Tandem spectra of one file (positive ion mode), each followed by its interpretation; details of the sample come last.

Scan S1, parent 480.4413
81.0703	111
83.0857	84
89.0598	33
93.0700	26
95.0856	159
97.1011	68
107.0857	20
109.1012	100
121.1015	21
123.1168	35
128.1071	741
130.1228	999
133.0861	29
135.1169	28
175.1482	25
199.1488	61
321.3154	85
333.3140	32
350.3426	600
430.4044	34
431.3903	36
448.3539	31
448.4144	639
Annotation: Best ion formula, uncertain: C30H58NO3+. RT 11.6 min.
Peak formulas, by exact mass: 448.4144 C29H54NO2+; 350.3426 C23H44NO+; 321.3154 C22H41O+; 199.1488 C15H19+; 130.1228 C7H16NO+; 128.1071 C7H14NO+; 109.1012 C8H13+; 97.1011 C7H13+; 95.0856 C7H11+; 83.0857 C6H11+; 81.0703 C6H9+

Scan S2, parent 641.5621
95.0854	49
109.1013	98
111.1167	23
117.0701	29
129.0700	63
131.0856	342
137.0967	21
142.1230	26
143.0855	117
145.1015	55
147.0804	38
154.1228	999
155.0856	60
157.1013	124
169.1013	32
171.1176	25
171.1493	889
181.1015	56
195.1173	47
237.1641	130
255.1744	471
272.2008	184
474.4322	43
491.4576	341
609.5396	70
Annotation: Low-mass fragments fit 157.1013 C12H13+, 155.0856 C12H11+, 145.1015 C11H13+, 143.0855 C11H11+, 131.0856 C10H11+, 129.0700 C10H9+, 109.1013 C8H13+. Candidate ion formulas, none certain: C41H73N2O3+ (score 0.27, explains 100%). RT 11.6 min.

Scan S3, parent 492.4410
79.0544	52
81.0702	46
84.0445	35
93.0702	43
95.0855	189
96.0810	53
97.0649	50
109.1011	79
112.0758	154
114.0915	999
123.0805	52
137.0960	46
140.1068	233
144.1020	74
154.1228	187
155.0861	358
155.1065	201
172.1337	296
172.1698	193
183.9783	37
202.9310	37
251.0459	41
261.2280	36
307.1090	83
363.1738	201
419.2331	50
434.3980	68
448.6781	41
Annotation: Candidate ion formulas, none certain: C31H58NO3+ (score 0.70, explains 87%). If C31H58NO3+: main product ions: 434.3980 C28H52NO2+, 172.1698 C10H22NO+, 172.1337 C9H18NO2+, 155.1065 C9H15O2+, 155.0861 C12H11+, 154.1228 C9H16NO+, 144.1020 C7H14NO2+, 140.1068 C8H14NO+, 137.0960 C9H13O+, 123.0805 C8H11O+, 114.0915 C6H12NO+, 112.0758 C6H10NO+, 109.1011 C8H13+, 97.0649 C6H9O+, 96.0810 C6H10N+, 95.0855 C7H11+, 93.0702 C7H9+, 81.0702 C6H9+, 79.0544 C6H7+. RT 11.6 min.

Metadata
Instrument: Q-Exactive
Run type: blank
Method: Q-Exactive LC-MS/MS
Data set: DOM Scripps Pier - 02162016
